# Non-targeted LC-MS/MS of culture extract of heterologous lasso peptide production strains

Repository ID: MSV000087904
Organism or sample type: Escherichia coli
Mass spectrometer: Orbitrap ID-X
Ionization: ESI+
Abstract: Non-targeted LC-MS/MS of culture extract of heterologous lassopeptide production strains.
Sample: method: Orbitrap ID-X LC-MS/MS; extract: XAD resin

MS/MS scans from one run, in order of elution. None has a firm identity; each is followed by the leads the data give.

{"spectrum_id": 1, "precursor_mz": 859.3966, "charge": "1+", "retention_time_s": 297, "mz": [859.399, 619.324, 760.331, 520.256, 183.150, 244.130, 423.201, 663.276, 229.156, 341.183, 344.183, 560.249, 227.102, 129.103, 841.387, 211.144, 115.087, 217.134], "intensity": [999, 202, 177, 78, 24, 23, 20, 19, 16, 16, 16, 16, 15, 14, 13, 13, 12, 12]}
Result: C38H60KN8O12+; most likely C38H60N8O12 as [M+K]+. No structure assigned. Another ion of the same compound would help confirm this. Estimated probability 0.73.
Assigned peaks: m/z 859.399 precursor | m/z 841.387 C38H58KN8O11+ loss of H2O | m/z 229.156 C11H21N2O3+ | m/z 211.144 C11H19N2O2+ | m/z 183.150 C10H19N2O+ | m/z 129.103 C6H13N2O+ | m/z 115.087 C5H11N2O+

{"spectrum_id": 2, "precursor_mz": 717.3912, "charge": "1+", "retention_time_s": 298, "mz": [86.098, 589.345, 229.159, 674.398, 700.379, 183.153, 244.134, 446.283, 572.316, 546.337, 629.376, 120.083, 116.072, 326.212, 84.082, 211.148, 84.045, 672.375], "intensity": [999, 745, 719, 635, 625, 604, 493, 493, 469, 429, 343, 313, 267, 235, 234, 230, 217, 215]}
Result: C32H54N8NaO9+; most likely C32H54N8O9 as [M+Na]+. No structure assigned. Likely class: Polypeptides. Another ion of the same compound would help confirm this. Estimated probability 0.91.
Assigned peaks: m/z 572.316 C26H43N7NaO6+ loss of C6H11NO3 | m/z 326.212 C21H28NO2+ | m/z 244.134 C15H18NO2+ | m/z 229.159 C16H21O+ | m/z 211.148 C16H19+ | m/z 84.082 C5H10N+ | m/z 84.045 C4H6NO+

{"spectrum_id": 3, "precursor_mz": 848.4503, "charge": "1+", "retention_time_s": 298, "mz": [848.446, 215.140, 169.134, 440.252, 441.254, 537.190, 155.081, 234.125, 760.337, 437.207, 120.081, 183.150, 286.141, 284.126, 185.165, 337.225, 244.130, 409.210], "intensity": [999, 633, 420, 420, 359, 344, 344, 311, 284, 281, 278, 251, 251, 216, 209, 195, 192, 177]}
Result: Low-mass fragments fit 169.134 C9H17N2O+, 155.081 C7H11N2O2+, 120.081 C8H10N+.

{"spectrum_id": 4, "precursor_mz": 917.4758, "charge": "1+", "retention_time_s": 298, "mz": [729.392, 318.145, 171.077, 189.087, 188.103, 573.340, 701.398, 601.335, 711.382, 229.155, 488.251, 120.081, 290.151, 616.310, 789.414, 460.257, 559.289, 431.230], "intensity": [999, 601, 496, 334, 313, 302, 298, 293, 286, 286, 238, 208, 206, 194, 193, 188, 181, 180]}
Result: Low-mass fragments fit 171.077 C7H11N2O3+, 120.081 C8H10N+.

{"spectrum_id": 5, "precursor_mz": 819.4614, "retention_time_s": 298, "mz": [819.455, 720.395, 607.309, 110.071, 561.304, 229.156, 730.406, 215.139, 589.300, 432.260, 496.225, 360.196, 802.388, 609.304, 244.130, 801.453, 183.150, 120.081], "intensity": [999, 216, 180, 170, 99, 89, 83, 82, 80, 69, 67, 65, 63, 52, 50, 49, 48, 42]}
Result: C37H64N8NaO11+; most likely C37H64N8O11 as [M+Na]+. No structure assigned. Another ion of the same compound would help confirm this. Estimated probability 0.78.
Assigned peaks: m/z 819.455 precursor | m/z 720.395 C34H54N7O10+ loss of C3H10NNaO | m/z 215.139 C10H19N2O3+ | m/z 183.150 C10H19N2O+ | m/z 120.081 C8H10N+ | m/z 110.071 C5H8N3+

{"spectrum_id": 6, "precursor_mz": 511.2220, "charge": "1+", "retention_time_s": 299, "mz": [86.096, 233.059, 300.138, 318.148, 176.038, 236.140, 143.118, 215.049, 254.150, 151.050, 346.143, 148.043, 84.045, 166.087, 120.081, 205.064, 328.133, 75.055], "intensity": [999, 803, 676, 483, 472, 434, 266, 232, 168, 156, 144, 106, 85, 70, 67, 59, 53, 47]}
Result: Ranked ion formulas (unconfirmed): C24H28FN8O4+ (score 0.89, explains 100%); C23H35N4O7S+ (score 0.09, explains 100%). The first would be C24H27FN8O4 as [M+H]+. Assuming C24H28FN8O4+: peaks explained: 205.064 C15H9O+, 151.050 C7H7N2O2+, 143.118 C7H15N2O+, 120.081 C8H10N+, 86.096 C5H12N+, 84.045 C4H6NO+, 75.055 C2H7N2O+.

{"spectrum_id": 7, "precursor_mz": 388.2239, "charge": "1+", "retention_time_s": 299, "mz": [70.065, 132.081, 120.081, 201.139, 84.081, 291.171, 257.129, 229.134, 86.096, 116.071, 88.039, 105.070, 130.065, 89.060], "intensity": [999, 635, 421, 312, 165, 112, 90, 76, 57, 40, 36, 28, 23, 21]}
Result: Best ion formula, uncertain: C21H30N3O4+. Likely class: Carboxylic acids and derivatives. Estimated probability 0.77.
Assigned peaks: m/z 291.171 C16H23N2O3+ loss of C5H7NO | m/z 257.129 C15H17N2O2+ loss of C6H13NO2 | m/z 229.134 C14H17N2O+ loss of C7H13NO3 | m/z 201.139 C13H17N2+ loss of C8H13NO4 | m/z 132.081 C9H10N+ | m/z 120.081 C8H10N+ | m/z 116.071 C5H10NO2+ | m/z 86.096 C5H12N+ | m/z 84.081 C5H10N+ | m/z 70.065 C4H8N+

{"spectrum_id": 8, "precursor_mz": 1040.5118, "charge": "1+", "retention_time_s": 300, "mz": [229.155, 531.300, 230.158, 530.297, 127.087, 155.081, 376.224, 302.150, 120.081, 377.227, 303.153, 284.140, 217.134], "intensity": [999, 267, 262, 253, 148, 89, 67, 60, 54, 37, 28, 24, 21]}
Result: Low-mass fragments fit 155.081 C7H11N2O2+, 127.087 C6H11N2O+, 120.081 C8H10N+.

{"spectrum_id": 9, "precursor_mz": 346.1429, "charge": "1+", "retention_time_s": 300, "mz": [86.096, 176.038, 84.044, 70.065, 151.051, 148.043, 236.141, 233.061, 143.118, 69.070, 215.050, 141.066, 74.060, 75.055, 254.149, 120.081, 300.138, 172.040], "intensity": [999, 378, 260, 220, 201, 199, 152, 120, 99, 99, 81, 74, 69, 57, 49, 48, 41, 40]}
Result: Low-mass fragments fit 143.118 C7H15N2O+, 141.066 C6H9N2O2+, 86.096 C5H12N+, 84.044 C4H6NO+, 75.055 C2H7N2O+, 74.060 C3H8NO+, 70.065 C4H8N+, 69.070 C5H9+.

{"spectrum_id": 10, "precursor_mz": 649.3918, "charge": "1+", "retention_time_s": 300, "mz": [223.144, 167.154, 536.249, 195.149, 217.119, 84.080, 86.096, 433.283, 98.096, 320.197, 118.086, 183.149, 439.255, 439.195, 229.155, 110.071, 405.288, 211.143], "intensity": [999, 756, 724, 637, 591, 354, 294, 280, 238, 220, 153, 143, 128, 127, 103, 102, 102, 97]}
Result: Low-mass fragments fit 167.154 C10H19N2+, 118.086 C5H12NO2+, 110.071 C5H8N3+, 98.096 C6H12N+, 86.096 C5H12N+, 84.080 C5H10N+.

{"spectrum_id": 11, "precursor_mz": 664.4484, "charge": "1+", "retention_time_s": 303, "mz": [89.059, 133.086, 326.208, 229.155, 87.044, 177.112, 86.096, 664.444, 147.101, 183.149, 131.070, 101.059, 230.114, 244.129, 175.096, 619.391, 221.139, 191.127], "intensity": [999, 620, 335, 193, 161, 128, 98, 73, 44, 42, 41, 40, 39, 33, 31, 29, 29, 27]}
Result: Best ion formula, uncertain: C30H66NO14+. Estimated probability 0.75.
Assigned peaks: m/z 664.444 precursor | m/z 326.208 C18H30O5+• | m/z 177.112 C8H17O4+ | m/z 147.101 C7H15O3+ | m/z 131.070 C6H11O3+ | m/z 89.059 C4H9O2+ | m/z 87.044 C4H7O2+

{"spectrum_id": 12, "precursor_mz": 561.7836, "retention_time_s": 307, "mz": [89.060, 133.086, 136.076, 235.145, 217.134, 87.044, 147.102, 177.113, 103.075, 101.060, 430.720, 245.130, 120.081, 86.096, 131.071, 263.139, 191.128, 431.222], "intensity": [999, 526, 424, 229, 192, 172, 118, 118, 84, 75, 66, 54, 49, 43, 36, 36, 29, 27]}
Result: Low-mass fragments fit 147.102 C7H15O3+, 136.076 C8H10NO+, 103.075 C5H11O2+, 101.060 C5H9O2+, 89.060 C4H9O2+, 87.044 C4H7O2+.

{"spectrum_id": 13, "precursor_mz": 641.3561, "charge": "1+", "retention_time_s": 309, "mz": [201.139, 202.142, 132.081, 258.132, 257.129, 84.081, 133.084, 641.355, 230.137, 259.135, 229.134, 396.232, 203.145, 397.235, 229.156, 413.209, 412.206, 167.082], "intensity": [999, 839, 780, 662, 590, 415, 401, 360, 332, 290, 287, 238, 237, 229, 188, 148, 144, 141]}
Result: Low-mass fragments fit 167.082 C8H11N2O2+, 132.081 C9H10N+, 84.081 C5H10N+.

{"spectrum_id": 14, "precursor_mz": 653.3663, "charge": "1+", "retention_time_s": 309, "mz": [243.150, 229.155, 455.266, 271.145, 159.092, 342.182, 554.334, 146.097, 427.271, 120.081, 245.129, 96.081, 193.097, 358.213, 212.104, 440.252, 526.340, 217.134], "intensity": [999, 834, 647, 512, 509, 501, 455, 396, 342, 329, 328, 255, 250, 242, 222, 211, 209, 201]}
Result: Low-mass fragments fit 159.092 C10H11N2+, 146.097 C10H12N+, 120.081 C8H10N+, 96.081 C6H10N+. Ranked ion formulas (unconfirmed): C33H53N2O11+ (score 0.18, explains 100%).

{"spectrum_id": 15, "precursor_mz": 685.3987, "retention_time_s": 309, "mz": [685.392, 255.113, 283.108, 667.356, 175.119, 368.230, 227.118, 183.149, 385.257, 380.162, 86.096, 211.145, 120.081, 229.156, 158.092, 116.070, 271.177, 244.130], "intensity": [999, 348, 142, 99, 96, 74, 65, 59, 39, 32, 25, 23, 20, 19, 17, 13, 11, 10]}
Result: Low-mass fragments fit 120.081 C8H10N+, 86.096 C5H12N+.

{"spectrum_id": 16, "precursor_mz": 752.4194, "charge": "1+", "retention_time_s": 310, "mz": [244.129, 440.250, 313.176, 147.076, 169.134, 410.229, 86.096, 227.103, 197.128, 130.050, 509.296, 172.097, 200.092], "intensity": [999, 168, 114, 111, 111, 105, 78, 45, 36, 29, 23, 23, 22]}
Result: Low-mass fragments fit 169.134 C9H17N2O+, 147.076 C5H11N2O3+, 86.096 C5H12N+.

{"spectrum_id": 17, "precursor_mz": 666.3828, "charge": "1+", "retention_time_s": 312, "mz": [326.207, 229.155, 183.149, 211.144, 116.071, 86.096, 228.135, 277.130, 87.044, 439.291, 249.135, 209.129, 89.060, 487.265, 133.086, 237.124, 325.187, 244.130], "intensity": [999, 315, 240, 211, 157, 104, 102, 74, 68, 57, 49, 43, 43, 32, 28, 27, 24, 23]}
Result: C31H52N7O9+; most likely C31H51N7O9 as [M+H]+. No structure assigned. Estimated probability 0.84.
Assigned peaks: m/z 277.130 C13H17N4O3+ | m/z 249.135 C12H17N4O2+ | m/z 229.155 C11H21N2O3+ | m/z 228.135 C10H18N3O3+ | m/z 211.144 C11H19N2O2+ | m/z 209.129 C11H17N2O2+ | m/z 183.149 C10H19N2O+ | m/z 116.071 C5H10NO2+ | m/z 87.044 C4H7O2+ | m/z 86.096 C5H12N+

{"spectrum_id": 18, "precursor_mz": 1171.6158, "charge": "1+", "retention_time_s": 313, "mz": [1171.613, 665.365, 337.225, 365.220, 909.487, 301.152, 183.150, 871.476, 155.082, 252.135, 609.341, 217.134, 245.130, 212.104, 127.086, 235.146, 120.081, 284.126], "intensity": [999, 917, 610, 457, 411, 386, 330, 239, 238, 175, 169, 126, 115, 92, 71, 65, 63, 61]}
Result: Low-mass fragments fit 155.082 C7H11N2O2+, 127.086 C6H11N2O+, 120.081 C8H10N+.

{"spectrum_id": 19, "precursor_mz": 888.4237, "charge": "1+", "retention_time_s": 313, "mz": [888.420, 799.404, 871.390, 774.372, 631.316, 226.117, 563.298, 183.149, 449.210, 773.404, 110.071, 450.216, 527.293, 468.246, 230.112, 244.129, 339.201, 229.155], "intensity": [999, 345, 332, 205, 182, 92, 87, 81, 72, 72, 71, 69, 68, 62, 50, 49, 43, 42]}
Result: Low-mass fragments fit 110.071 C5H8N3+.

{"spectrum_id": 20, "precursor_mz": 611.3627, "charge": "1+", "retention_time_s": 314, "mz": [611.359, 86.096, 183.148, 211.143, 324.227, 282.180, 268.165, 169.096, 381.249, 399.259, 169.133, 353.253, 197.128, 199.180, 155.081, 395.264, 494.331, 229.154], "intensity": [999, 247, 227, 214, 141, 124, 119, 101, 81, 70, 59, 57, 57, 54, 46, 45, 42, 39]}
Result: Low-mass fragments fit 86.096 C5H12N+.

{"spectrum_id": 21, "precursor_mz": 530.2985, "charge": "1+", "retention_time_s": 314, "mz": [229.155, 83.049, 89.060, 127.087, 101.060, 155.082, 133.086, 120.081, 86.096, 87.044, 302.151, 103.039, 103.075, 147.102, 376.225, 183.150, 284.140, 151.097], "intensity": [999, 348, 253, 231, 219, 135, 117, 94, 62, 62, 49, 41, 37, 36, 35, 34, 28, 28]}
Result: [M+H]+ of C27H39N5O6; a weak lead is CCC(C)C(NC(=O)C1CCCN1C(=O)C(Cc1ccccc1)NC(=O)C1CCCN1C(=O)CN)C(=O)O or something close to it. Estimated probability 0.51.
Assigned peaks: m/z 302.151 C16H20N3O3+ | m/z 229.155 C11H21N2O3+ | m/z 155.082 C7H11N2O2+ | m/z 127.087 C6H11N2O+ | m/z 120.081 C8H10N+ | m/z 103.039 C4H7O3+ | m/z 101.060 C5H9O2+ | m/z 87.044 C4H7O2+ | m/z 86.096 C5H12N+ | m/z 83.049 C5H7O+

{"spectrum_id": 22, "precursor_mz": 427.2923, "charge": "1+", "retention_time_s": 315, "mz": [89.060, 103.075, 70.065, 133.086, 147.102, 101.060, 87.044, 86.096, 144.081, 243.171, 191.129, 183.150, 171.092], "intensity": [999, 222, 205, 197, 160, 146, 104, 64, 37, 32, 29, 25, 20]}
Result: Low-mass fragments fit 147.102 C7H15O3+, 103.075 C5H11O2+, 101.060 C5H9O2+, 89.060 C4H9O2+, 87.044 C4H7O2+, 86.096 C5H12N+, 70.065 C4H8N+. Ranked ion formulas (unconfirmed): C21H39N4O5+ (score 0.41, explains 100%).

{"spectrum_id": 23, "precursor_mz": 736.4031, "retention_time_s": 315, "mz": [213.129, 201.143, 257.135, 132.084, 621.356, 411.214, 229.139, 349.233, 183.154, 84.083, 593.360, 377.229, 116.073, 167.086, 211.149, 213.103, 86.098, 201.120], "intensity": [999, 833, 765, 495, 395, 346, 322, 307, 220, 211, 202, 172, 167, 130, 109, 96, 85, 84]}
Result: Best ion formula, uncertain: C36H55N7NaO8+. Another ion of the same compound would help confirm this. Estimated probability 0.74.
Assigned peaks: m/z 229.139 C6H18N6NaO2+ | m/z 167.086 C13H11+

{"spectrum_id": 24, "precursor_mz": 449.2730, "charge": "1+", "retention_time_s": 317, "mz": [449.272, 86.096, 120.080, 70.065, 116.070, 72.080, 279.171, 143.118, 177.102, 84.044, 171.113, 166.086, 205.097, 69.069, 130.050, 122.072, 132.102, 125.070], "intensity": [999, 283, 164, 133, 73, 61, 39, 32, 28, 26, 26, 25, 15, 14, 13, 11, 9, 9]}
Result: Low-mass fragments fit 171.113 C8H15N2O2+, 120.080 C8H10N+, 116.070 C5H10NO2+, 86.096 C5H12N+, 84.044 C4H6NO+, 72.080 C4H10N+, 70.065 C4H8N+. Ranked ion formulas (unconfirmed): C18H37N6O7+ (score 0.17, explains 95%).

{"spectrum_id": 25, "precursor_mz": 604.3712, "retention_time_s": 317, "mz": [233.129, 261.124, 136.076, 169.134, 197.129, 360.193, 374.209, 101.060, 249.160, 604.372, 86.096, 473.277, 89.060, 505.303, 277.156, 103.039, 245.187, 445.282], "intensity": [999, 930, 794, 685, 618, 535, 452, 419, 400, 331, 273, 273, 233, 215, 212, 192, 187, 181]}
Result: [M+H]+ of C31H49N5O7; a weak lead is CCCC(N)C(=O)N1CCCC1C(=O)NC(Cc1ccc(O)cc1)C(=O)NC(C(=O)NC(CC(C)C)C(=O)O)C(C)CC or something close to it. Likely class: Polypeptides. Estimated probability 0.52.
Assigned peaks: m/z 604.372 precursor | m/z 505.303 C26H41N4O6+ loss of C5H9NO | m/z 473.277 C25H37N4O5+ loss of C6H13NO2 | m/z 445.282 C24H37N4O4+ loss of C7H13NO3 | m/z 360.193 C19H26N3O4+ | m/z 277.156 C15H21N2O3+ | m/z 261.124 C14H17N2O3+ | m/z 249.160 C14H21N2O2+ | m/z 245.187 C12H25N2O3+ | m/z 233.129 C13H17N2O2+ | m/z 197.129 C10H17N2O2+ | m/z 169.134 C9H17N2O+ | m/z 136.076 C8H10NO+ | m/z 103.039 C4H7O3+ | m/z 101.060 C5H9O2+ | m/z 86.096 C5H12N+
